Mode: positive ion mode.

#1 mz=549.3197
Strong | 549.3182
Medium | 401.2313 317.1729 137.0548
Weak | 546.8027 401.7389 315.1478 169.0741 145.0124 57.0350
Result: Ion formula probably C32H46NaO6+. Another ion of the same compound would help confirm this. (p = 0.73). Eluted at 9.8 min.
Peak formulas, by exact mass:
  145.0124 C5H5O5+
  549.3182 C32H46NaO6+ precursor

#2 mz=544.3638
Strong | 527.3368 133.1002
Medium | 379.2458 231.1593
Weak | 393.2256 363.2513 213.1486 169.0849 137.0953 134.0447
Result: Ion formula probably C32H50NO6+. This scan alone may not settle the call. (p = 0.73). Eluted at 9.8 min.
Peak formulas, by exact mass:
  133.1002 C10H13+
  137.0953 C9H13O+
  169.0849 C9H13O3+
  213.1486 C12H21O3+
  231.1593 C12H23O4+
  363.2513 C22H35O4+
  379.2458 C22H35O5+
  393.2256 C22H33O6+
  527.3368 C32H47O6+ loss of NH3

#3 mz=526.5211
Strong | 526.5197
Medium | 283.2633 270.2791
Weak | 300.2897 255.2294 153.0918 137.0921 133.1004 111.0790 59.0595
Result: Ion formula probably C33H68NO3+. (p = 0.79). Eluted at 9.8 min.
Possible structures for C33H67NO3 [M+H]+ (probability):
  CCCCCCCCCCCCCCCC(=O)OCCN(CCO)CCCCCCCCCCCCC (in silico) (13%)
  none of these (87%)
Peak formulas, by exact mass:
  111.0790 C7H11O+
  133.1004 C10H13+
  255.2294 C16H31O2+
  270.2791 C17H36NO+
  283.2633 C18H35O2+
  300.2897 C18H38NO2+
  526.5197 C33H68NO3+ precursor

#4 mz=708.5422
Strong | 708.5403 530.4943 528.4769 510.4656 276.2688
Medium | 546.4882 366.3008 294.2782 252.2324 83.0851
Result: Tentatively the lipid HexCer 35:4;O2 (C41H73NO8, [M+H]+). (p = 0.59). Eluted at 9.9 min.
Peak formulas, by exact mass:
  83.0851 C6H11+
  252.2324 C16H30NO+
  276.2688 C19H34N+
  294.2782 C19H36NO+
  366.3008 C22H40NO3+
  510.4656 C35H60NO+
  528.4769 C35H62NO2+
  530.4943 C35H64NO2+
  546.4882 C35H64NO3+
  708.5403 C41H74NO8+ precursor

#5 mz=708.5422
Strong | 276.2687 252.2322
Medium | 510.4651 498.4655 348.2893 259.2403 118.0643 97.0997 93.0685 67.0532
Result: Tentatively the lipid HexCer 35:4;O2 (C41H73NO8, [M+H]+). (p = 0.61). Eluted at 9.9 min.
Peak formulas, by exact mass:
  67.0532 C5H7+
  93.0685 C7H9+
  97.0997 C7H13+
  118.0643 C8H8N+
  252.2322 C16H30NO+
  259.2403 C19H31+
  276.2687 C19H34N+
  348.2893 C22H38NO2+
  498.4655 C34H60NO+
  510.4651 C35H60NO+

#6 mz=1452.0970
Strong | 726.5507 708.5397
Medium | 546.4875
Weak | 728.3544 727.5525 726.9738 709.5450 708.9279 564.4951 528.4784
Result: Ion formula C82H151N2O18+; adduct and structure open. Another ion of the same compound would help confirm this. Some main peaks are unassigned, so the spectrum may be mixed. Eluted at 9.9 min.

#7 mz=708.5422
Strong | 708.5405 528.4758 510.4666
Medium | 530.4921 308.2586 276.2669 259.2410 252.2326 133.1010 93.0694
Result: Tentatively the lipid HexCer 35:4;O2 (C41H73NO8, [M+H]+). (p = 0.58). Eluted at 9.9 min.
Peak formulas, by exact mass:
  93.0694 C7H9+
  133.1010 C10H13+
  252.2326 C16H30NO+
  259.2410 C19H31+
  276.2669 C19H34N+
  308.2586 C19H34NO2+
  510.4666 C35H60NO+
  528.4758 C35H62NO2+
  530.4921 C35H64NO2+
  708.5405 C41H74NO8+ precursor

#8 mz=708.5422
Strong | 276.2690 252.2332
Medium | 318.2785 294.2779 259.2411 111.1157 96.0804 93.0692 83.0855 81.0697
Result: Ion formula probably C41H74NO8+. (p = 0.80). Eluted at 9.9 min.
Peak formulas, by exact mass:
  81.0697 C6H9+
  83.0855 C6H11+
  93.0692 C7H9+
  96.0804 C6H10N+
  111.1157 C8H15+
  259.2411 C19H31+
  276.2690 C19H34N+
  294.2779 C19H36NO+
  318.2785 C21H36NO+

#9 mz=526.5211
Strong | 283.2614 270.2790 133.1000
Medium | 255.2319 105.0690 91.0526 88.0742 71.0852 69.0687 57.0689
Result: Ion formula probably C33H68NO3+. (p = 0.79). Eluted at 9.9 min.
Possible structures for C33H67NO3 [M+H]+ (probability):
  CCCCCCCCCCCCCCCC(=O)OCCN(CCO)CCCCCCCCCCCCC (in silico) (13%)
  none of these (87%)
Peak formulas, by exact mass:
  57.0689 C4H9+
  69.0687 C5H9+
  71.0852 C5H11+
  88.0742 C4H10NO+
  105.0690 C8H9+
  133.1000 C10H13+
  255.2319 C16H31O2+
  270.2790 C17H36NO+
  283.2614 C18H35O2+

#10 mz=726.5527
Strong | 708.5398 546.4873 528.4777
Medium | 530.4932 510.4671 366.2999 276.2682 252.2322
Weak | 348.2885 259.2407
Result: Probably HexCer 35:3;O3, C41H75NO9, as [M+H]+. (p = 0.88). Eluted at 9.9 min.
Peak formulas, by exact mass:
  252.2322 C16H30NO+
  259.2407 C19H31+
  276.2682 C19H34N+
  348.2885 C22H38NO2+
  366.2999 C22H40NO3+
  528.4777 C35H62NO2+
  530.4932 C35H64NO2+
  546.4873 C35H64NO3+
  708.5398 C41H74NO8+ loss of H2O

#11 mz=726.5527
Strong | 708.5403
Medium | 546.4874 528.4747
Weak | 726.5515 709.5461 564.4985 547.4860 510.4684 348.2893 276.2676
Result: Probably HexCer 35:3;O3, C41H75NO9, as [M+H]+. (p = 0.76). Eluted at 10.0 min.
Peak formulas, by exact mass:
  528.4747 C35H62NO2+
  546.4874 C35H64NO3+
  564.4985 C35H66NO4+
  708.5403 C41H74NO8+ loss of H2O
  726.5515 C41H76NO9+ precursor

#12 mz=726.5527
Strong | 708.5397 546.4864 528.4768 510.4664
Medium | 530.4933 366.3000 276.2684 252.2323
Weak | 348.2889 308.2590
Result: Probably HexCer 35:3;O3, C41H75NO9, as [M+H]+. (p = 0.88). Eluted at 10.0 min.
Peak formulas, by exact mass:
  252.2323 C16H30NO+
  276.2684 C19H34N+
  308.2590 C19H34NO2+
  348.2889 C22H38NO2+
  366.3000 C22H40NO3+
  528.4768 C35H62NO2+
  530.4933 C35H64NO2+
  546.4864 C35H64NO3+
  708.5397 C41H74NO8+ loss of H2O

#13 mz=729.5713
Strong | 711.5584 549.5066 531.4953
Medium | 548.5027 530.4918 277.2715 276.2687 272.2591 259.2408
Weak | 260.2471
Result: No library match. No formula scored well. Mass differences fit H2O to 711.5584, C6H12O6 to 549.5066. Eluted at 10.0 min.

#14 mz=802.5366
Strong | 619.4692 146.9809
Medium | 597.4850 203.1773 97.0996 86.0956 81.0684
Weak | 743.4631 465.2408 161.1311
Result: Probably PC 36:5, C44H78NO8P, as [M+Na]+. (p = 0.74). Eluted at 10.1 min.
Peak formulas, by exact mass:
  81.0684 C6H9+
  86.0956 C5H12N+
  146.9809 C2H5NaO4P+
  161.1311 C12H17+
  743.4631 C41H69NaO8P+ loss of C3H9N

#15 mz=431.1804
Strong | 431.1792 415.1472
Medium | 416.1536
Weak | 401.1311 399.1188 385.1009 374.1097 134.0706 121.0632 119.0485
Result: [M+H]+ of C26H26N2O2S; best candidate, uncertain: CC(C)(C)c1ccc2oc(-c3ccc(-c4nc5cc(C(C)(C)C)ccc5o4)s3)nc2c1. Class: Benzoxazoles. (p = 0.58). Eluted at 10.1 min.
Possible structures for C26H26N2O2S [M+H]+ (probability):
  CC(C)(C)c1ccc2oc(-c3ccc(-c4nc5cc(C(C)(C)C)ccc5o4)s3)nc2c1 (58%)
  CC1(C)CCN2CCC(C)(C)c3c2c1cc1cc(-c2nc4ccccc4s2)c(=O)oc31 (5%)
  none of these (37%)
Peak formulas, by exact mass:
  401.1311 C24H21N2O2S+ loss of C2H6
  415.1472 C25H23N2O2S+ loss of CH4
  431.1792 C26H27N2O2S+ precursor

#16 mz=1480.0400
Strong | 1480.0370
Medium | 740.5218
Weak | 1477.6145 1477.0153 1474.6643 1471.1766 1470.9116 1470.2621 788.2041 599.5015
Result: Ion formula C82H149N2O16P2+; adduct and structure open. Another ion of the same compound would help confirm this. Eluted at 10.2 min.

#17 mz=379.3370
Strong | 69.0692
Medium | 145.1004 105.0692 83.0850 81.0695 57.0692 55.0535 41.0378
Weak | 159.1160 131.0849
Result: Ion formula C28H43+; adduct and structure open. Class: Steroids and steroid derivatives. This scan alone may not settle the call. (p = 0.98). Eluted at 10.3 min.
Possible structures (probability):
  Ergosterol, CC(C)C(C)C=CC(C)C1CCC2C3=CC=C4CC(O)CCC4(C)C3CCC21C as [M+H-H2O]+ (23%)
  CC(C)C(C)C=CC(C)C1CCC2C3C(O)C=C4CC(O)CCC4(C)C3CCC12C as [M+H-2H2O]+ (7%)
  CC1=C(C=CC2=CCCC3(C)C2CCC3C(C)C=CC(C)C(C)C)CC(O)CC1 as [M+H-H2O]+ (4%)
  ergosta-7,22-diene-3beta,6beta-diol, CC(C)C(C)C=CC(C)C1CCC2C3=CC(O)C4CC(O)CCC4(C)C3CCC21C as [M+H-2H2O]+ (3%)
  none of these (63%)
Peak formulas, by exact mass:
  41.0378 C3H5+
  55.0535 C4H7+
  57.0692 C4H9+
  69.0692 C5H9+
  81.0695 C6H9+
  83.0850 C6H11+
  105.0692 C8H9+
  131.0849 C10H11+
  145.1004 C11H13+
  159.1160 C12H15+

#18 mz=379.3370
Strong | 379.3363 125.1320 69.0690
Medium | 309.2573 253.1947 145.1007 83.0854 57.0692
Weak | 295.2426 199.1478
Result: Likely Ergosterol, CC(C)C(C)C=CC(C)C1CCC2C3=CC=C4CC(O)CCC4(C)C3CCC21C (C28H44O, [M+H-H2O]+). Class: Steroids and steroid derivatives. (p = 0.70). Eluted at 10.3 min.
Possible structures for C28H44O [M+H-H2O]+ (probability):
  Ergosterol, CC(C)C(C)C=CC(C)C1CCC2C3=CC=C4CC(O)CCC4(C)C3CCC21C (70%)
  none of these (30%)
Peak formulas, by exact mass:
  57.0692 C4H9+
  69.0690 C5H9+
  83.0854 C6H11+
  125.1320 C9H17+ (*C(C)C=CC(C)C(C)C)
  145.1007 C11H13+
  199.1478 C15H19+
  253.1947 C19H25+
  295.2426 C22H31+ loss of C6H12
  309.2573 C23H33+ loss of C5H10
  379.3363 C28H43+ precursor

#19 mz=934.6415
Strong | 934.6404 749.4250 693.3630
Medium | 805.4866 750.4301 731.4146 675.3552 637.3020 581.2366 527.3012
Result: Ion formula probably C56H88NO10+. This scan alone may not settle the call. (p = 0.86). Eluted at 10.4 min.
Peak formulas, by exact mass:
  581.2366 C32H37O10+
  637.3020 C36H45O10+
  693.3630 C40H53O10+
  749.4250 C44H61O10+
  805.4866 C48H69O10+
  934.6404 C56H88NO10+ precursor

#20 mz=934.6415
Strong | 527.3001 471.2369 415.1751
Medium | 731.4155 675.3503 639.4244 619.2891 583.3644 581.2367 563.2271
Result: Likely CC(C)(C)c1cc(CCC(=O)OCC(CO)(COC(=O)CCc2cc(C(C)(C)C)c(O)c(C(C)(C)C)c2)COC(=O)CCc2cc(C(C)(C)C)c(O)c(C(C)(C)C)c2)cc(C(C)(C)C)c1O (C56H84O10, [M+NH4]+). (p = 0.74). Eluted at 10.4 min.
Possible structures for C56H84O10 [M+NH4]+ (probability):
  CC(C)(C)c1cc(CCC(=O)OCC(CO)(COC(=O)CCc2cc(C(C)(C)C)c(O)c(C(C)(C)C)c2)COC(=O)CCc2cc(C(C)(C)C)c(O)c(C(C)(C)C)c2)cc(C(C)(C)C)c1O (74%)
  none of these (26%)
Peak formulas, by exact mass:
  415.1751 C23H27O7+
  471.2369 C27H35O7+
  527.3001 C31H43O7+
  581.2367 C32H37O10+
  639.4244 C39H59O7+

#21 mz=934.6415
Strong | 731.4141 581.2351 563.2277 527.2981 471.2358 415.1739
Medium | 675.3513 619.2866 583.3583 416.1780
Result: [M+NH4]+ of C56H84O10; best candidate, uncertain: CC(C)(C)c1cc(CCC(=O)OCC(CO)(COC(=O)CCc2cc(C(C)(C)C)c(O)c(C(C)(C)C)c2)COC(=O)CCc2cc(C(C)(C)C)c(O)c(C(C)(C)C)c2)cc(C(C)(C)C)c1O. (p = 0.68). Eluted at 10.5 min.
Possible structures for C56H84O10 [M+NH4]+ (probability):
  CC(C)(C)c1cc(CCC(=O)OCC(CO)(COC(=O)CCc2cc(C(C)(C)C)c(O)c(C(C)(C)C)c2)COC(=O)CCc2cc(C(C)(C)C)c(O)c(C(C)(C)C)c2)cc(C(C)(C)C)c1O (68%)
  none of these (32%)
Peak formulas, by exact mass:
  415.1739 C23H27O7+
  471.2358 C27H35O7+
  527.2981 C31H43O7+
  581.2351 C32H37O10+
  583.3583 C35H51O7+

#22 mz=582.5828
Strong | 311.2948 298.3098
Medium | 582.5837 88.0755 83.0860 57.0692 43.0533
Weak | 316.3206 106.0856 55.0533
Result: C37H76NO3+; most likely C37H75NO3 as [M+H]+. No structure assigned. Class: Fatty Acyls. (p = 0.83). Eluted at 10.6 min.
Possible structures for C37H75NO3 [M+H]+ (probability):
  CCCCCCCCCCCCCCCCCC(=O)OCCN(CCO)CCCCCCCCCCCCCCC (in silico) (13%)
  none of these (87%)
Peak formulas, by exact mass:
  43.0533 C3H7+
  55.0533 C4H7+
  57.0692 C4H9+
  83.0860 C6H11+
  88.0755 C4H10NO+
  106.0856 C4H12NO2+
  298.3098 C19H40NO+
  311.2948 C20H39O2+
  316.3206 C19H42NO2+
  582.5837 C37H76NO3+ precursor

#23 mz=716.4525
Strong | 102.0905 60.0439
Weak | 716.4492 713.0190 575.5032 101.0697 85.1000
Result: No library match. No formula scored well. Fragments with one fitting formula: 101.0697 C4H9N2O+, 60.0439 C2H6NO+. Eluted at 10.7 min.

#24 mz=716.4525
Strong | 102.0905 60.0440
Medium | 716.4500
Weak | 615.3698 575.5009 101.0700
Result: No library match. No formula scored well. Fragments with one fitting formula: 101.0700 C4H9N2O+, 60.0440 C2H6NO+. Eluted at 10.7 min.

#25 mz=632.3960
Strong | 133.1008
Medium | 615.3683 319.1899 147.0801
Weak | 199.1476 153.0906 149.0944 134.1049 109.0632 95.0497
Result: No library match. Formula candidates: C39H54NO6+ (score 0.52, explains 90%). Under C39H54NO6+: assigned ions: 615.3683 C39H51O6+, 319.1899 C19H27O4+, 199.1476 C15H19+, 153.0906 C9H13O2+, 149.0944 C10H13O+, 147.0801 C10H11O+, 133.1008 C10H13+, 109.0632 C7H9O+, 95.0497 C6H7O+. Eluted at 10.7 min.

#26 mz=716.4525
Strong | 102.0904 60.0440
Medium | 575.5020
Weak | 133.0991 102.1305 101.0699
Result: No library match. No formula scored well. Fragments with one fitting formula: 101.0699 C4H9N2O+, 60.0440 C2H6NO+. Eluted at 10.7 min.

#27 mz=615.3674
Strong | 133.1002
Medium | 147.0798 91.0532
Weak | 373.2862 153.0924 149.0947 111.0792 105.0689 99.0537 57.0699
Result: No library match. No formula scored well. Fragments with one fitting formula: 133.1002 C10H13+, 105.0689 C8H9+. Eluted at 10.7 min.

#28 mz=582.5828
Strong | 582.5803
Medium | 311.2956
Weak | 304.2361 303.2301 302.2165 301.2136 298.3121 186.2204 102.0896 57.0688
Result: Ion formula C37H76NO3+; adduct and structure open. This scan alone may not settle the call. Eluted at 10.8 min.

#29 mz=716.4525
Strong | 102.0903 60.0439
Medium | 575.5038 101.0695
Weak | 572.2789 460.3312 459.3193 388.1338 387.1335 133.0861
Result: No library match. No formula scored well. Fragments with one fitting formula: 101.0695 C4H9N2O+, 60.0439 C2H6NO+. Eluted at 10.8 min.

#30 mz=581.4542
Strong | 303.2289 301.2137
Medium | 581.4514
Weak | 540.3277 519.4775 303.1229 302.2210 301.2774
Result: C36H62NaO4+; most likely C36H62O4 as [M+Na]+. No structure assigned. Class: Fatty Acyls. (p = 0.89). Eluted at 10.8 min.
Possible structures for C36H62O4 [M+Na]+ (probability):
  FAHFA 18:2/18:2, CCCCCC=CCC=CCCCCCCCC(=O)OC(C=CCC=CCCCCC)CCCCCCC(=O)O (26%)
  Ricinoleic acid-C18:3, CCCCCC=CCC=CCC=CCCCCC(=O)OC(CC=CCCCCCCCC(=O)O)CCCCCC (20%)
  CCCCCC=CCC=CCCCCCCCC(=O)OC(C=CC=CCCCCCCCC(=O)O)CCCCC (11%)
  CCCCCC=CCC=CCCCCCCCC(=O)OC(CC=CCC=CCCCCCCCC(=O)O)CCC (4%)
  CCCCCC=CC=CC(CCCCCCCC(=O)O)OC(=O)CCCCCCCC=CCC=CCCCCC (4%)
  none of these (35%)

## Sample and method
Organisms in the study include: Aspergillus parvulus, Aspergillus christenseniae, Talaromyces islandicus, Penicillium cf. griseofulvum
Instrument: 6545 Q-TOF LC/MS
Dataset: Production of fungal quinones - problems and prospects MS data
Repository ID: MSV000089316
